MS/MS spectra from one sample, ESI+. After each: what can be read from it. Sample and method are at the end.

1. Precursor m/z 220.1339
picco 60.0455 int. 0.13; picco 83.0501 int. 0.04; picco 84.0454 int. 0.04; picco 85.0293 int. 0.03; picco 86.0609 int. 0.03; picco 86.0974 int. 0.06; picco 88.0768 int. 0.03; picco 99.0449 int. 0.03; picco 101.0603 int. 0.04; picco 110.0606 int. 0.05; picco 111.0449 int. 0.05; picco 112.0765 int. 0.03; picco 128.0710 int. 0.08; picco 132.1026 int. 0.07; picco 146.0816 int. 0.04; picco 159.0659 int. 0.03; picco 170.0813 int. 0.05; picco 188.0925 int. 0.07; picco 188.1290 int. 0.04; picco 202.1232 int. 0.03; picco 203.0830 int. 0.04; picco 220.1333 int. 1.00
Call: Ion C13H18NO2+, likely [M+H]+ of C13H17NO2; structure open. Estimated probability 0.78. Retention 2.1 min.
Assigned peaks: 220.1333 C13H18NO2+ (precursor); 202.1232 C13H16NO+ (H2O lost); 132.1026 C6H14NO2+ (C7H4 lost); 128.0710 C6H10NO2+ (C7H8 lost); 112.0765 C6H10NO+; 111.0449 C6H7O2+; 110.0606 C6H8NO+; 101.0603 C5H9O2+; 99.0449 C5H7O2+; 88.0768 C4H10NO+; 86.0974 C5H12N+; 86.0609 C4H8NO+; 85.0293 C4H5O2+; 84.0454 C4H6NO+; 83.0501 C5H7O+; 60.0455 C2H6NO+

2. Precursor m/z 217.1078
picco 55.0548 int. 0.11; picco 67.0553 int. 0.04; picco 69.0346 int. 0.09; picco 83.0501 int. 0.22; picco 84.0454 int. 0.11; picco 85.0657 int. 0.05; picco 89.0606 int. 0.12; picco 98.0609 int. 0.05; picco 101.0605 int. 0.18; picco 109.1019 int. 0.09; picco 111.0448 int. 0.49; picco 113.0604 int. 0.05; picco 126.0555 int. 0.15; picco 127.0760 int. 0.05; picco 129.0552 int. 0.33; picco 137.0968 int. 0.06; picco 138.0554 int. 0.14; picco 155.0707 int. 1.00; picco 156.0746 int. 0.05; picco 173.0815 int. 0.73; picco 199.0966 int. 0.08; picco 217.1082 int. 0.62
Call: Tentatively Lactone G (AA-DEG), O=C1CCCCC(=O)OCCOCCO1 or a related isomer (C10H16O5, [M+H]+). Estimated probability 0.60. Retention 2.1 min.
Assigned peaks: 217.1082 C10H17O5+ (precursor); 199.0966 C10H15O4+ (H2O lost); 173.0815 C8H13O4+ (C2H4O lost); 155.0707 C8H11O3+ (C2H6O2 lost); 137.0968 C9H13O+ (CH4O4 lost); 129.0552 C6H9O3+ (C4H8O2 lost); 127.0760 C7H11O2+ (C3H6O3 lost); 113.0604 C6H9O2+; 111.0448 C6H7O2+; 109.1019 C8H13+; 101.0605 C5H9O2+; 89.0606 C4H9O2+; 85.0657 C5H9O+; 83.0501 C5H7O+; 69.0346 C4H5O+; 67.0553 C5H7+; 55.0548 C4H7+
Candidates for C10H16O5 [M+H]+, with the chance of each: Lactone G (AA-DEG), O=C1CCCCC(=O)OCCOCCO1, p=35%; other, p=65%

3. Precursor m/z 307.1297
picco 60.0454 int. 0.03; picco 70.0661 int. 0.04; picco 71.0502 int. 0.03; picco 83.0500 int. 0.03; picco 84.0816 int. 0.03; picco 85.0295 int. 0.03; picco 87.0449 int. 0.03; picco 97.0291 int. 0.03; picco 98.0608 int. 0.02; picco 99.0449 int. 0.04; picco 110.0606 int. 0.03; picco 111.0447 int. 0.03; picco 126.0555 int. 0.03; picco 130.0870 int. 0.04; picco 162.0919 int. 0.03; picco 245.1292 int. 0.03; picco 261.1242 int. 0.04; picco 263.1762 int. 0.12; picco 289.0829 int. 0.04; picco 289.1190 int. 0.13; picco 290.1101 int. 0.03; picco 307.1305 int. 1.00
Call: Ion C15H19N2O5+, likely [M+H]+ of C15H18N2O5; structure open. Estimated probability 0.71. Retention 2.1 min.
Assigned peaks: 307.1305 C15H19N2O5+ (precursor); 289.1190 C15H17N2O4+ (H2O lost); 261.1242 C14H17N2O3+ (CH2O2 lost); 245.1292 C14H17N2O2+ (CH2O3 lost); 162.0919 C10H12NO+; 130.0870 C6H12NO2+; 126.0555 C6H8NO2+; 111.0447 C6H7O2+; 110.0606 C6H8NO+; 99.0449 C5H7O2+; 98.0608 C5H8NO+; 97.0291 C5H5O2+; 87.0449 C4H7O2+; 85.0295 C4H5O2+; 84.0816 C5H10N+; 83.0500 C5H7O+; 71.0502 C4H7O+; 70.0661 C4H8N+; 60.0454 C2H6NO+

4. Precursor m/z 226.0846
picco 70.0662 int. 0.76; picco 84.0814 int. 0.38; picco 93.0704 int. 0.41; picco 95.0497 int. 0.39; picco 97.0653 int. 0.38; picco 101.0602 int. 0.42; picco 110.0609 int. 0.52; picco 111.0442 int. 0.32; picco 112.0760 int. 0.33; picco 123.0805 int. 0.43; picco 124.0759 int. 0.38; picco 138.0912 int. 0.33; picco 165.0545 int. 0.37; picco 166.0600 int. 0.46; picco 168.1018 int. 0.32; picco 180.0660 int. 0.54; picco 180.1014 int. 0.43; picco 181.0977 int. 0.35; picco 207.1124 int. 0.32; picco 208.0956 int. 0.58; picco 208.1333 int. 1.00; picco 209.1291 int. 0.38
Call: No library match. No formula scored well. Low-mass fragments fit 110.0609 C6H8NO+, 93.0704 C7H9+, 84.0814 C5H10N+, 70.0662 C4H8N+. Commonly read as 84.0814 (lysine or pipecolate immonium), 70.0662 (proline immonium), though other structures fit. Retention 2.1 min.

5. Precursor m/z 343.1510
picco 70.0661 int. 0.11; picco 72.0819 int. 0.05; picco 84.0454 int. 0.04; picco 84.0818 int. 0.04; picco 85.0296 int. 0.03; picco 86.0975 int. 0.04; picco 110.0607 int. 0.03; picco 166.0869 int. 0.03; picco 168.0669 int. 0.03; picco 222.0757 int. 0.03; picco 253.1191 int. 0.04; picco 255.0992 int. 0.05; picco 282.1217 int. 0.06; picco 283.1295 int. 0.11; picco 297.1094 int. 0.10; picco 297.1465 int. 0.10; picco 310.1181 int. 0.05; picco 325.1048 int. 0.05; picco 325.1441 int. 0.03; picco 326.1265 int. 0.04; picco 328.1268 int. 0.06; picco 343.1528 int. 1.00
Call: Ion C15H23N2O7+, likely [M+H]+ of C15H22N2O7; structure open. Estimated probability 0.79. Retention 2.1 min.
Assigned peaks: 343.1528 C15H23N2O7+ (precursor); 328.1268 C14H20N2O7+•; 326.1265 C15H20NO7+ (NH3 lost); 310.1181 C14H18N2O6+•; 297.1465 C14H21N2O5+ (CH2O2 lost); 297.1094 C13H17N2O6+ (C2H6O lost); 283.1295 C13H19N2O5+ (C2H4O2 lost); 282.1217 C13H18N2O5+•; 255.0992 C11H15N2O5+ (C4H8O2 lost); 253.1191 C12H17N2O4+ (C3H6O3 lost); 168.0669 C8H10NO3+; 166.0869 C9H12NO2+; 110.0607 C6H8NO+; 86.0975 C5H12N+; 85.0296 C4H5O2+; 84.0818 C5H10N+; 84.0454 C4H6NO+; 72.0819 C4H10N+; 70.0661 C4H8N+

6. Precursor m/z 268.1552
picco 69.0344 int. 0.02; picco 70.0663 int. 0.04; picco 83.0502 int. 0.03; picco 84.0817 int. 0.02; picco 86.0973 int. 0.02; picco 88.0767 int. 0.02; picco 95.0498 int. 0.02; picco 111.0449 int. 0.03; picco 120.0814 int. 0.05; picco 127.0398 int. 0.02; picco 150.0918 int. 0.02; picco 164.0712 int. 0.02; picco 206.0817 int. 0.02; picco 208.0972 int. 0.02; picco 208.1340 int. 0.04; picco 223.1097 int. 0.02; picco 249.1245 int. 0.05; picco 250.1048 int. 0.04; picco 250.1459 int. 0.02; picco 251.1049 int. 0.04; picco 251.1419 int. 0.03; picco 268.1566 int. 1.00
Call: Tentative composition C14H22NO4+. Estimated probability 0.89. Retention 2.1 min.
Assigned peaks: 268.1566 C14H22NO4+ (precursor); 250.1459 C14H20NO3+ (H2O lost); 208.1340 C12H18NO2+ (C2H4O2 lost); 208.0972 C11H14NO3+ (C3H8O lost); 206.0817 C11H12NO3+ (C3H10O lost); 164.0712 C9H10NO2+; 150.0918 C9H12NO+; 127.0398 C6H7O3+; 120.0814 C8H10N+; 111.0449 C6H7O2+; 95.0498 C6H7O+; 88.0767 C4H10NO+; 86.0973 C5H12N+; 84.0817 C5H10N+; 83.0502 C5H7O+; 70.0663 C4H8N+; 69.0344 C4H5O+

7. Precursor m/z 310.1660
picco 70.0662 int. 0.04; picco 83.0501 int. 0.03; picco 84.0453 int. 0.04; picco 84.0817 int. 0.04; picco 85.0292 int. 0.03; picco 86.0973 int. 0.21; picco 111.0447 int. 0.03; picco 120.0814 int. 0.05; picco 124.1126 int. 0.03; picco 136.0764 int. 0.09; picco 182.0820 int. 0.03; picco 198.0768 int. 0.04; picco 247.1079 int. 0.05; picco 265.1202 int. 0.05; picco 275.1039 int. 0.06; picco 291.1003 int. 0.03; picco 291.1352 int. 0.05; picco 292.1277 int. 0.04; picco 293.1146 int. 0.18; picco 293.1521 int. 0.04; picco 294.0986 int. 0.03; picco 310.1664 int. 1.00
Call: Tentative composition C16H24NO5+. Estimated probability 0.88. Retention 2.2 min.
Assigned peaks: 310.1664 C16H24NO5+ (precursor); 198.0768 C9H12NO4+; 182.0820 C9H12NO3+; 136.0764 C8H10NO+; 124.1126 C8H14N+; 120.0814 C8H10N+; 111.0447 C6H7O2+; 86.0973 C5H12N+; 85.0292 C4H5O2+; 84.0817 C5H10N+; 84.0453 C4H6NO+; 83.0501 C5H7O+; 70.0662 C4H8N+

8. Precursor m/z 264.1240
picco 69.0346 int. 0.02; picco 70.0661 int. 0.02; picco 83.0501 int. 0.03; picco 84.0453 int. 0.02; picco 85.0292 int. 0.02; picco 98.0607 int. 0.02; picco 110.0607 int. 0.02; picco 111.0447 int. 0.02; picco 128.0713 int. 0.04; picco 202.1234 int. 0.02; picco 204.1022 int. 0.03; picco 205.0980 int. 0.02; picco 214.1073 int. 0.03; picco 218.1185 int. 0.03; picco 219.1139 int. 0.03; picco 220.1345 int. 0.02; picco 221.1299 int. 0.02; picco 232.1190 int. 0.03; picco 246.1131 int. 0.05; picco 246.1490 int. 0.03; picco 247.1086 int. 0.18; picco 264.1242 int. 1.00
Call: The ion is C14H18NO4+. Estimated probability 0.99. Retention 2.2 min.
Assigned peaks: 264.1242 C14H18NO4+ (precursor); 246.1131 C14H16NO3+ (H2O lost); 220.1345 C13H18NO2+ (CO2 lost); 218.1185 C13H16NO2+ (CH2O2 lost); 204.1022 C12H14NO2+ (C2H4O2 lost); 202.1234 C13H16NO+ (CH2O3 lost); 128.0713 C6H10NO2+; 111.0447 C6H7O2+; 110.0607 C6H8NO+; 98.0607 C5H8NO+; 85.0292 C4H5O2+; 84.0453 C4H6NO+; 83.0501 C5H7O+; 70.0661 C4H8N+; 69.0346 C4H5O+

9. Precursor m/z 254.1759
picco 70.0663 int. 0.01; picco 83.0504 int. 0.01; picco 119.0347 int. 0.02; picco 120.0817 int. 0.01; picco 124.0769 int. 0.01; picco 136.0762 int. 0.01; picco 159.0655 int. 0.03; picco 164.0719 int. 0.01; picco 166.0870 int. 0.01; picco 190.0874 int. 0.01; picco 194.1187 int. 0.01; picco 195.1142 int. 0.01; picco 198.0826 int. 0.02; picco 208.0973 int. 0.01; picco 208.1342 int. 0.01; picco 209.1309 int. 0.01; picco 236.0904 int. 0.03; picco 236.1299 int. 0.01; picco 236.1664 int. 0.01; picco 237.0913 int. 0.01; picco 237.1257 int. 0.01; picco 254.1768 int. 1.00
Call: Tentative composition C14H24NO3+. Estimated probability 0.56. Retention 2.2 min.
Assigned peaks: 254.1768 C14H24NO3+ (precursor); 236.1664 C14H22NO2+ (H2O lost); 208.1342 C12H18NO2+ (C2H6O lost); 194.1187 C11H16NO2+ (C3H8O lost); 166.0870 C9H12NO2+ (C5H12O lost); 136.0762 C8H10NO+; 124.0769 C7H10NO+; 120.0817 C8H10N+; 83.0504 C5H7O+; 70.0663 C4H8N+

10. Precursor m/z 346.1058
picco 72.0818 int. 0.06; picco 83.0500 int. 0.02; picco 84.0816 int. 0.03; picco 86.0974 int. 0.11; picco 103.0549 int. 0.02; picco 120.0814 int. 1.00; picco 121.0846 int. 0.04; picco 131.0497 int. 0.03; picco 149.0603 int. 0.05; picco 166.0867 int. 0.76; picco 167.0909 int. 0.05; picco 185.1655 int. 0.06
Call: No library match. Tentative formulas, best first: C16H16N3O6+, score 0.36. Low-mass fragments fit 120.0814 C8H10N+, 86.0974 C5H12N+, 72.0818 C4H10N+. Commonly read as 120.0814 (phenylalanine immonium), though other structures fit. Retention 2.2 min.

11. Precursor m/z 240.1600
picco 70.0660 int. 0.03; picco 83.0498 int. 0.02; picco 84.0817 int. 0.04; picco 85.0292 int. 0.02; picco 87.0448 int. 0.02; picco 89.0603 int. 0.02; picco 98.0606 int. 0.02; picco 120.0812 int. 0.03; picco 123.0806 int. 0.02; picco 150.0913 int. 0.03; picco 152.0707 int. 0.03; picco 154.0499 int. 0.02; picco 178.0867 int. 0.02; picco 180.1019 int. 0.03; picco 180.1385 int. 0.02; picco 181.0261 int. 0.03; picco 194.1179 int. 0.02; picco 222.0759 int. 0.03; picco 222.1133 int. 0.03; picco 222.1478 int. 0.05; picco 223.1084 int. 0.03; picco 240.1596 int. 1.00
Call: Tentative composition C13H22NO3+. Estimated probability 0.89. Retention 2.2 min.
Assigned peaks: 240.1596 C13H22NO3+ (precursor); 194.1179 C11H16NO2+ (C2H6O lost); 180.1385 C11H18NO+ (C2H4O2 lost); 180.1019 C10H14NO2+ (C3H8O lost); 178.0867 C10H12NO2+ (C3H10O lost); 154.0499 C7H8NO3+ (C6H14 lost); 152.0707 C8H10NO2+ (C5H12O lost); 150.0913 C9H12NO+ (C4H10O2 lost); 120.0812 C8H10N+; 98.0606 C5H8NO+; 87.0448 C4H7O2+; 85.0292 C4H5O2+; 84.0817 C5H10N+; 83.0498 C5H7O+; 70.0660 C4H8N+

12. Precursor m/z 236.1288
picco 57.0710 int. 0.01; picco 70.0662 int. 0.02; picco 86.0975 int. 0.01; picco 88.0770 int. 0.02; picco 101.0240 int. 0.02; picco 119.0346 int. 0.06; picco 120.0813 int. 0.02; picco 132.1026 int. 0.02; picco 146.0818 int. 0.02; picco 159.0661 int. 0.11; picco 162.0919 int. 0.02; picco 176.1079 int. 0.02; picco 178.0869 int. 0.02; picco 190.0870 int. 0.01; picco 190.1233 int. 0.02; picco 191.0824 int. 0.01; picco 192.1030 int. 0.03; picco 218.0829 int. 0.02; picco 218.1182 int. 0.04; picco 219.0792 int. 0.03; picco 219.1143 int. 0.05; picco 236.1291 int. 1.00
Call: Tentative composition C13H18NO3+. A better scan would help confirm this. Estimated probability 0.87. Retention 2.2 min.
Assigned peaks: 236.1291 C13H18NO3+ (precursor); 218.1182 C13H16NO2+ (H2O lost); 192.1030 C11H14NO2+ (C2H4O lost); 190.1233 C12H16NO+ (CH2O2 lost); 190.0870 C11H12NO2+ (C2H6O lost); 178.0869 C10H12NO2+ (C3H6O lost); 176.1079 C11H14NO+ (C2H4O2 lost); 162.0919 C10H12NO+ (C3H6O2 lost); 146.0818 C6H12NO3+ (C7H6 lost); 132.1026 C6H14NO2+; 120.0813 C8H10N+; 101.0240 C4H5O3+; 88.0770 C4H10NO+; 86.0975 C5H12N+; 70.0662 C4H8N+; 57.0710 C4H9+

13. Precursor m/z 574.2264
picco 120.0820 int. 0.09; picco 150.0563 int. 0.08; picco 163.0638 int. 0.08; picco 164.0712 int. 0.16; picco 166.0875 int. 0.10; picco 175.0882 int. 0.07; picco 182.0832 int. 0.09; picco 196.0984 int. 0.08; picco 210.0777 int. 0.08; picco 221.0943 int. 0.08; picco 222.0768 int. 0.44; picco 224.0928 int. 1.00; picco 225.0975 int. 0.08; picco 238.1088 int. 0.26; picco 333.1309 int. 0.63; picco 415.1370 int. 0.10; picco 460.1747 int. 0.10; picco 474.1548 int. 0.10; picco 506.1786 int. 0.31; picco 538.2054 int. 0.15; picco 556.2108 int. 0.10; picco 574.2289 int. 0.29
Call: Tentatively gamma-Glutamylmethionine, CSCCC(NC(=O)CCC(N)C(=O)O)C(=O)O or a related isomer (C10H18N2O5S, [2M+NH4]+). Another ion of the same compound would help confirm this. Estimated probability 0.59. Retention 2.3 min.
Assigned peaks: 574.2289 C20H40N5O10S2+ (precursor); 556.2108 C20H38N5O9S2+ (H2O lost); 538.2054 C20H36N5O8S2+ (2 H2O lost); 506.1786 C19H32N5O7S2+ (CH8O3 lost); 415.1370 C18H27N2O5S2+; 224.0928 C11H14NO4+; 222.0768 C11H12NO4+; 221.0943 C11H13N2O3+; 196.0984 C10H14NO3+; 182.0832 C9H12NO3+; 175.0882 C10H11N2O+; 166.0875 C9H12NO2+; 164.0712 C9H10NO2+; 150.0563 C8H8NO2+; 120.0820 C8H10N+

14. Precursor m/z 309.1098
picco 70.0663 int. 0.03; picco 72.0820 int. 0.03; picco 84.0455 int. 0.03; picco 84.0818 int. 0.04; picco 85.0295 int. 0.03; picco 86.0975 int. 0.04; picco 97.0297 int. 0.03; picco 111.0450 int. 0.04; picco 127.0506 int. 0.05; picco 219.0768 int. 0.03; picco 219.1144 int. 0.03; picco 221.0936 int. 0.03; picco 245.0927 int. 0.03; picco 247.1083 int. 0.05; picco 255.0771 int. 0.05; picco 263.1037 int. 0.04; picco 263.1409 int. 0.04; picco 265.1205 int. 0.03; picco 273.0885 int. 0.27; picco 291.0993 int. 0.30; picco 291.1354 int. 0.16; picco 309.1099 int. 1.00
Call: Ion C14H17N2O6+, likely [M+H]+ of C14H16N2O6; structure open. Estimated probability 0.78. Retention 2.3 min.
Assigned peaks: 309.1099 C14H17N2O6+ (precursor); 291.0993 C14H15N2O5+ (H2O lost); 273.0885 C14H13N2O4+ (2 H2O lost); 265.1205 C13H17N2O4+ (CO2 lost); 263.1037 C13H15N2O4+ (CH2O2 lost); 255.0771 C14H11N2O3+ (3 H2O lost); 247.1083 C13H15N2O3+ (CH2O3 lost); 245.0927 C13H13N2O3+ (CH2O2 + H2O lost); 221.0936 C11H13N2O3+ (C3H4O3 lost); 219.1144 C12H15N2O2+ (C2H2O4 lost); 219.0768 C11H11N2O3+ (C3H6O3 lost); 127.0506 C5H7N2O2+; 111.0450 C6H7O2+; 97.0297 C5H5O2+; 86.0975 C5H12N+; 85.0295 C4H5O2+; 84.0818 C5H10N+; 84.0455 C4H6NO+; 72.0820 C4H10N+; 70.0663 C4H8N+

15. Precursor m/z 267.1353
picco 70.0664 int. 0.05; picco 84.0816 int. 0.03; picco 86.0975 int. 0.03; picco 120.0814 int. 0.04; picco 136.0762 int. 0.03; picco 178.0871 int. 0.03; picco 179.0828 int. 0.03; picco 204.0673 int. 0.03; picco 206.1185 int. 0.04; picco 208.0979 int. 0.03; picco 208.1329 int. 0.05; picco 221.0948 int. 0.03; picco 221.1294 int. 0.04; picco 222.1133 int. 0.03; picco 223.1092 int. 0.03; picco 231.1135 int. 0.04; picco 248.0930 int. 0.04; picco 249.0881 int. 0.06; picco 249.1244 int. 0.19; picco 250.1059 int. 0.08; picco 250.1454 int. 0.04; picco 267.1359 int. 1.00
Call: Ion C13H19N2O4+, likely [M+H]+ of C13H18N2O4; structure open. Estimated probability 0.78. Retention 2.3 min.
Assigned peaks: 267.1359 C13H19N2O4+ (precursor); 249.1244 C13H17N2O3+ (H2O lost); 231.1135 C13H15N2O2+ (2 H2O lost); 223.1092 C11H15N2O3+ (C2H4O lost); 222.1133 C12H16NO3+ (CH3NO lost); 221.1294 C12H17N2O2+ (CH2O2 lost); 208.0979 C11H14NO3+ (C2H5NO lost); 206.1185 C12H16NO2+ (CH3NO2 lost); 204.0673 C11H10NO3+ (C2H9NO lost); 179.0828 C9H11N2O2+ (C4H8O2 lost); 178.0871 C10H12NO2+ (C3H7NO2 lost); 136.0762 C8H10NO+; 120.0814 C8H10N+; 86.0975 C5H12N+; 84.0816 C5H10N+; 70.0664 C4H8N+

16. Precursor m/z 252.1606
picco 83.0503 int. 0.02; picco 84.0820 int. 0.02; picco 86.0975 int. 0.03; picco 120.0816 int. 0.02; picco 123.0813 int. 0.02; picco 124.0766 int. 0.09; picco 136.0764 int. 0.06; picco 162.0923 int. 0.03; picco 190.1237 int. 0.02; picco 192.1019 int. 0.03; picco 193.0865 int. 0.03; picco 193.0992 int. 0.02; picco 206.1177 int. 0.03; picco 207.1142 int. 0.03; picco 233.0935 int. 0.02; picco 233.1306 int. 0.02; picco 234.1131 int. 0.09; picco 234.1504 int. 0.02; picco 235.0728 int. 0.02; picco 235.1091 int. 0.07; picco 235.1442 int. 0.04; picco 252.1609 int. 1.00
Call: Ion C14H22NO3+, likely [M+H]+ of C14H21NO3; structure open. Estimated probability 0.74. Retention 2.4 min.
Assigned peaks: 252.1609 C14H22NO3+ (precursor); 234.1504 C14H20NO2+ (H2O lost); 206.1177 C12H16NO2+ (C2H6O lost); 193.0865 C11H13O3+ (C3H9N lost); 192.1019 C11H14NO2+ (C3H8O lost); 190.1237 C12H16NO+ (C2H6O2 lost); 162.0923 C10H12NO+ (C4H10O2 lost); 136.0764 C8H10NO+; 124.0766 C7H10NO+; 120.0816 C8H10N+; 86.0975 C5H12N+; 84.0820 C5H10N+; 83.0503 C5H7O+

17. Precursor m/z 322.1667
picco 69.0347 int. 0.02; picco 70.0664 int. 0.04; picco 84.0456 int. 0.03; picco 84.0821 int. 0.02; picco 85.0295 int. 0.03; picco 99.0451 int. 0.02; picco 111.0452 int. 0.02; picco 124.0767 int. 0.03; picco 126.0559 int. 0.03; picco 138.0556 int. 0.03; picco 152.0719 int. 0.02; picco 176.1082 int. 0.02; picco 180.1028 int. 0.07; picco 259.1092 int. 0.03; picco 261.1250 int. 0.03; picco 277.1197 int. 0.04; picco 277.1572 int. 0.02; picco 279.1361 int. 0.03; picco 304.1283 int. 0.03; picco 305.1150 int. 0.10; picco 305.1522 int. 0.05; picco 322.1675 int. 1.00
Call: Tentative composition C17H24NO5+. This spectrum alone may not be enough to confirm it. Estimated probability 0.65. Retention 2.4 min.
Assigned peaks: 322.1675 C17H24NO5+ (precursor); 180.1028 C10H14NO2+; 176.1082 C11H14NO+; 152.0719 C8H10NO2+; 138.0556 C7H8NO2+; 126.0559 C6H8NO2+; 124.0767 C7H10NO+; 111.0452 C6H7O2+; 99.0451 C5H7O2+; 85.0295 C4H5O2+; 84.0821 C5H10N+; 84.0456 C4H6NO+; 70.0664 C4H8N+; 69.0347 C4H5O+

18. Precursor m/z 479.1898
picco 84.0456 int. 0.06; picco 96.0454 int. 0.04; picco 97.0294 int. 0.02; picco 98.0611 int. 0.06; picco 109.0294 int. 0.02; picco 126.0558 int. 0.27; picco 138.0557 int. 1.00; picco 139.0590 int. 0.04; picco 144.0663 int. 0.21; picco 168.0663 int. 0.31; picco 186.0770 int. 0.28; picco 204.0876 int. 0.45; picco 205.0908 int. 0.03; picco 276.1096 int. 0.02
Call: Likely (NAG)(NAM)-None, CC(=O)NC1C(OC2C(CO)OC(O)C(NC(C)=O)C2OC(C)C(=O)O)OC(CO)C(O)C1O or a close isomer (C19H32N2O13, [M+H-H2O]+). Estimated probability 0.82. Retention 2.4 min.
Assigned peaks: 204.0876 C8H14NO5+; 186.0770 C8H12NO4+; 168.0663 C8H10NO3+; 144.0663 C6H10NO3+; 138.0557 C7H8NO2+; 126.0558 C6H8NO2+; 98.0611 C5H8NO+; 84.0456 C4H6NO+
Candidates, with the chance of each: (NAG)(NAM)-None, CC(=O)NC1C(OC2C(CO)OC(O)C(NC(C)=O)C2OC(C)C(=O)O)OC(CO)C(O)C1O as [M+H-H2O]+, p=48%; (NAG)(anNAM)-None, CC(=O)NC1C(OC2C3COC(O3)C(NC(C)=O)C2OC(C)C(=O)O)OC(CO)C(O)C1O as [M+H]+, p=7%; beta-MurNAc-(1->4)-GlcpNAc, CC(=O)NC1C(O)OC(CO)C(OC2OC(CO)C(O)C(OC(C)C(=O)O)C2NC(C)=O)C1O as [M+H-H2O]+, p=7%; CC(=O)NC1C(OC(=O)C(C)OC2C(O)C(CO)OC(O)C2NC(C)=O)OC(CO)C(O)C1O as [M+H-H2O]+, p=3%; other, p=35%

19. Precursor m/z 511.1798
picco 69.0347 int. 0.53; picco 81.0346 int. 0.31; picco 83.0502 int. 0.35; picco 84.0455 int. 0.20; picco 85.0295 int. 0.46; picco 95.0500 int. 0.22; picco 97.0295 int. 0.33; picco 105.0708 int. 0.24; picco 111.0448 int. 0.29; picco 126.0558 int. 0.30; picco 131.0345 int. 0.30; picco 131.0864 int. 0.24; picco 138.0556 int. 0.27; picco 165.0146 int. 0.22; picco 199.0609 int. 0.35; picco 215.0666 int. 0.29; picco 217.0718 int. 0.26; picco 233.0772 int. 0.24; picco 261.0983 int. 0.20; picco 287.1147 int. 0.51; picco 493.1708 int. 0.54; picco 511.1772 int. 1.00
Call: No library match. Tentative formulas, best first: C19H31N2O14+, score 0.57. Under C19H31N2O14+: fragment formulas: 493.1708 C19H29N2O13+, 287.1147 C13H19O7+, 261.0983 C11H17O7+, 233.0772 C8H13N2O6+, 217.0718 C9H13O6+, 215.0666 C8H11N2O5+, 199.0609 C9H11O5+, 165.0146 C3H5N2O6+, 138.0556 C7H8NO2+, 131.0864 C10H11+, 131.0345 C5H7O4+, 126.0558 C6H8NO2+, 111.0448 C6H7O2+, 105.0708 C8H9+, 97.0295 C5H5O2+, 95.0500 C6H7O+, 85.0295 C4H5O2+, 84.0455 C4H6NO+, 83.0502 C5H7O+, 81.0346 C5H5O+, 69.0347 C4H5O+. Neutral losses: H2O to 493.1708. Retention 2.4 min.

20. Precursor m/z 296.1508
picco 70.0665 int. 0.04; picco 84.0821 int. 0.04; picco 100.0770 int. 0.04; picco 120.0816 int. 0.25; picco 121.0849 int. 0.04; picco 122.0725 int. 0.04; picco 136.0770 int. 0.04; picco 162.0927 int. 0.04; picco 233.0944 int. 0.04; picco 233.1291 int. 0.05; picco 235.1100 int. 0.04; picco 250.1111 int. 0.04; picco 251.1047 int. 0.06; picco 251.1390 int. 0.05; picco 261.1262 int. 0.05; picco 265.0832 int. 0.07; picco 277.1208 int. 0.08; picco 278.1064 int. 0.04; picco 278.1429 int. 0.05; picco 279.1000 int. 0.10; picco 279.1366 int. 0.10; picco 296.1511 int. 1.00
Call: Tentative composition C15H22NO5+. Another ion of the same compound would help confirm this. Retention 2.4 min.

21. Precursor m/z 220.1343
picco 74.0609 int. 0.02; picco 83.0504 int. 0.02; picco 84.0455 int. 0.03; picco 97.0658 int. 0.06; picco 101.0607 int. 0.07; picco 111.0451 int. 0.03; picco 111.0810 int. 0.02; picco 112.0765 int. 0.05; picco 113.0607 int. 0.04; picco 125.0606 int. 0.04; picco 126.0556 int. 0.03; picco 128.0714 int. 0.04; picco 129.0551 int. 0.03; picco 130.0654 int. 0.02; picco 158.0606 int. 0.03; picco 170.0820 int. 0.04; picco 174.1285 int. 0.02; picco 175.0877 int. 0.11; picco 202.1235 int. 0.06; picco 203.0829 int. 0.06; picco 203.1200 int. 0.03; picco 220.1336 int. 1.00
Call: Ion C13H18NO2+, likely [M+H]+ of C13H17NO2; structure open. Estimated probability 0.74. Retention 2.5 min.
Assigned peaks: 220.1336 C13H18NO2+ (precursor); 202.1235 C13H16NO+ (H2O lost); 174.1285 C12H16N+ (CH2O2 lost); 158.0606 C10H8NO+ (C3H10O lost); 130.0654 C9H8N+ (C4H10O2 lost); 128.0714 C6H10NO2+ (C7H8 lost); 126.0556 C6H8NO2+ (C7H10 lost); 125.0606 C7H9O2+ (C6H9N lost); 113.0607 C6H9O2+; 112.0765 C6H10NO+; 111.0810 C7H11O+; 111.0451 C6H7O2+; 101.0607 C5H9O2+; 97.0658 C6H9O+; 84.0455 C4H6NO+; 83.0504 C5H7O+; 74.0609 C3H8NO+

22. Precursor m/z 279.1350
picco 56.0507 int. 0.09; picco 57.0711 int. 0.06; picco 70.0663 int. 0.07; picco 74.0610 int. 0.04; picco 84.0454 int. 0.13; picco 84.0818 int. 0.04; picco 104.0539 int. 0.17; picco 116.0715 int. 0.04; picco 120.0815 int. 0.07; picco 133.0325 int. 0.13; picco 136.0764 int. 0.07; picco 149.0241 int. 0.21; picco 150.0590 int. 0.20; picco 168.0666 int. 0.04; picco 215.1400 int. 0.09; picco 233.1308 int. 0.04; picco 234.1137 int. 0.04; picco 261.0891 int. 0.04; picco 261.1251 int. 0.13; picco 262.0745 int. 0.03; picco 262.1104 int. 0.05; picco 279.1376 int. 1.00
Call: Ion C14H19N2O4+, likely [M+H]+ of C14H18N2O4; structure open. Estimated probability 0.72. Retention 2.5 min.
Assigned peaks: 279.1376 C14H19N2O4+ (precursor); 262.1104 C14H16NO4+ (NH3 lost); 261.1251 C14H17N2O3+ (H2O lost); 234.1137 C13H16NO3+ (CH3NO lost); 233.1308 C13H17N2O2+ (CH2O2 lost); 168.0666 C8H10NO3+; 149.0241 C8H5O3+; 136.0764 C8H10NO+; 120.0815 C8H10N+; 116.0715 C5H10NO2+; 84.0818 C5H10N+; 84.0454 C4H6NO+; 74.0610 C3H8NO+; 70.0663 C4H8N+; 57.0711 C4H9+; 56.0507 C3H6N+

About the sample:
Listed for the study as a whole: Synechococcus, environmental samples
MS platform: Q Exactive
Sample metadata: method: Pos mode, MS2
Project: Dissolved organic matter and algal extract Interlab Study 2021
Tags: Marine water, Phytoplankton
